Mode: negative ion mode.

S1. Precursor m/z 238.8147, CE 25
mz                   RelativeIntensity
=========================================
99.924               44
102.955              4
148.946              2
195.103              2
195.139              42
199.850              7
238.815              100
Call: Likely inorganic or metal-containing ion. A better scan would help confirm this. Confidence 0.78. tR 0.9 min.

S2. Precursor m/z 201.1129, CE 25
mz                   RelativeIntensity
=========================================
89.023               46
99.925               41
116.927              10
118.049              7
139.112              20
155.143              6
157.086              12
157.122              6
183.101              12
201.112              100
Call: Ion formula probably C10H17O4-. The call may need more than this one scan. The spectrum may be mixed. tR 0.9 min.

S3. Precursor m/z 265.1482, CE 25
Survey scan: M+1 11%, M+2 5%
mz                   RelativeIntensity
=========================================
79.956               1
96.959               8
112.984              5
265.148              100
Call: Ion formula probably C12H25O4S-. tR 0.9 min.

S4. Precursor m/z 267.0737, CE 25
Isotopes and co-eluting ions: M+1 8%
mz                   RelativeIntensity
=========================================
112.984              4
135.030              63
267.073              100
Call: Ion formula probably C10H11N4O5-. Confidence 0.54. tR 0.9 min.
Structure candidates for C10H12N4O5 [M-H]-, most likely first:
- Inosine, O=c1nc[nH]c2c1ncn2C1OC(CO)C(O)C1O 38%
- Allopurinol riboside, OCC1OC(n2ncc3c(O)ncnc32)C(O)C1O 3%
- not listed 59%

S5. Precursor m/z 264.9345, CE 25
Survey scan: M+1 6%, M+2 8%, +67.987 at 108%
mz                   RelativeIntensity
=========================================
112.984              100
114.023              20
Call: Likely inorganic or metal-containing ion. Confidence 0.65. tR 0.9 min.

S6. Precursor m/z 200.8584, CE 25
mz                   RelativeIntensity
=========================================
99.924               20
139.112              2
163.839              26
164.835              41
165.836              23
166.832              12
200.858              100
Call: Likely inorganic or metal-containing ion. Confidence 0.80. tR 0.7 min.

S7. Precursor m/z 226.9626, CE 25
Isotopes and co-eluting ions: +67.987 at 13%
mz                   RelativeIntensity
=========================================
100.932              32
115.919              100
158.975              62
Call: Likely inorganic or metal-containing ion. Confidence 0.80. tR 1.0 min.

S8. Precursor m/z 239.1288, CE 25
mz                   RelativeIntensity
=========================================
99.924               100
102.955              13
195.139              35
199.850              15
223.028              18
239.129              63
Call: Likely formula C13H20O4 ([M-H]-, ion C13H19O4-). The spectrum may be mixed. tR 1.0 min.

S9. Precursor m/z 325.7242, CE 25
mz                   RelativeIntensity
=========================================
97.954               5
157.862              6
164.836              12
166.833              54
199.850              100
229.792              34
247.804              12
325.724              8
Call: Likely inorganic or metal-containing ion. Confidence 0.65. tR 0.7 min.

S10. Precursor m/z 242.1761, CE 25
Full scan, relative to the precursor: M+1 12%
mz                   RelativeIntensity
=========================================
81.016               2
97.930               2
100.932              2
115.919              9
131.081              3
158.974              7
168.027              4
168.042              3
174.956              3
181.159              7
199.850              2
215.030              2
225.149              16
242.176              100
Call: Likely formula C13H25NO3 ([M-H]-, ion C13H24NO3-). tR 1.0 min.

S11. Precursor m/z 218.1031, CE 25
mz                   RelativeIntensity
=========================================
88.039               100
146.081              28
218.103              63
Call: Best structure, with high confidence: pantothenic acid, CC(C)(CO)C(O)C(=O)NCCC(=O)O (C9H17NO5, [M-H]-). tR 0.9 min.

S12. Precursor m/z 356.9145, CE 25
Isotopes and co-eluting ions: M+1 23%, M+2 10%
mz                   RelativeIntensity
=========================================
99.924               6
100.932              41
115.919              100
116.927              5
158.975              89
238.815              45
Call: Likely inorganic or metal-containing ion. Confidence 0.80. tR 0.9 min.

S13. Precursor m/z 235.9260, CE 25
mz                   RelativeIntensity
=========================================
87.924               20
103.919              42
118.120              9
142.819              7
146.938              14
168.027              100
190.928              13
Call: Likely inorganic or metal-containing ion. Confidence 0.80. tR 0.9 min.

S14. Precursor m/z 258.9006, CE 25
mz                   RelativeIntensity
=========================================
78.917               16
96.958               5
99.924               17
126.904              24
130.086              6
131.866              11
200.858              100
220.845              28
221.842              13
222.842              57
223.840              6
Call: Likely inorganic or metal-containing ion. Confidence 0.80. The spectrum may be mixed. tR 0.7 min.

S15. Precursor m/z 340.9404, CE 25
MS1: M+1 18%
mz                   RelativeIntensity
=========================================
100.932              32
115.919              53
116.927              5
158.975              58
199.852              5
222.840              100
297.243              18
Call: Likely inorganic or metal-containing ion. Confidence 0.80. tR 1.0 min.

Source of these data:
Organism: Homo sapiens
Mass spectrometer: Thermo Q Exactive Orbitrap
Sample: blank or medium control
Study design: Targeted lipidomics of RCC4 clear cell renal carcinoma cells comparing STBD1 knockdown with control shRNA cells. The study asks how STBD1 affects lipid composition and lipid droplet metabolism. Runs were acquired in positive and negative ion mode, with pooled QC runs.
Genotype: control shRNA (shNC)
Strain: RCC4
Medium: DMEM with 10% fetal bovine serum
Material: renal cancer cells
Method: negative ion mode
Extract: methanol-chloroform lipid extraction
Dataset: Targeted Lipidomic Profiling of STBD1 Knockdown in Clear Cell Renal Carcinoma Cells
